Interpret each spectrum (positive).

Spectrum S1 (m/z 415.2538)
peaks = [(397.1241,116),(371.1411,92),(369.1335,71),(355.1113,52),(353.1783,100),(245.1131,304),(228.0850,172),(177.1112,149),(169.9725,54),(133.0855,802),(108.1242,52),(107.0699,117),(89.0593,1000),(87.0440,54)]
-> Fragments with one fitting formula: 107.0699 C4H11O3+, 89.0593 C4H9O2+, 87.0440 C4H7O2+. Often a marker: 89.0593 (polyethylene glycol unit); isomers are possible. Elutes at 0.8 min.

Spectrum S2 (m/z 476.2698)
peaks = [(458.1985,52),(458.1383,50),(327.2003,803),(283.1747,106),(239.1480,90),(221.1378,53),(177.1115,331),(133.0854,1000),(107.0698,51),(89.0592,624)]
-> C19H42NO12+; most likely C19H38O12 as [M+NH4]+. No structure assigned. Elutes at 3.1 min.
Assigned peaks: 89.0592 = C4H9O2+; 107.0698 = C4H11O3+; 177.1115 = C8H17O4+; 221.1378 = C10H21O5+; 239.1480 = C10H23O6+; 283.1747 = C12H27O7+; 327.2003 = C14H31O8+
Ranked candidates for C19H38O12 [M+NH4]+: 0.14 OCCOCCOCCOCCOCCOCCOCCOC1OCC(O)C(O)C1O (in silico); 0.03 OCCOCCOCCOCCOCCOCCOCCOC1OC(CO)C(O)C1O (in silico); 0.83 not listed

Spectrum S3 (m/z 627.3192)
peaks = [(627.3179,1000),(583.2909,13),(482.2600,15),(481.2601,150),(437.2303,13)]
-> Tentative composition C26H52NaO15+. Another ion of the same compound would help confirm this. Elutes at 3.8 min.
Assigned peaks: 481.2601 = C20H42NaO11+; 583.2909 = C24H48NaO14+; 627.3179 = C26H52NaO15+ (precursor)

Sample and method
Source given for the study: environmental samples
Mass spectrometer: LTQ Orbitrap Elite
Material: seawater or river water
Extract: PPL solid-phase extraction
Latitude and longitude as deposited: 32.54 N, 117.13 W
Site: Border Field
Setting: surf zone
Method: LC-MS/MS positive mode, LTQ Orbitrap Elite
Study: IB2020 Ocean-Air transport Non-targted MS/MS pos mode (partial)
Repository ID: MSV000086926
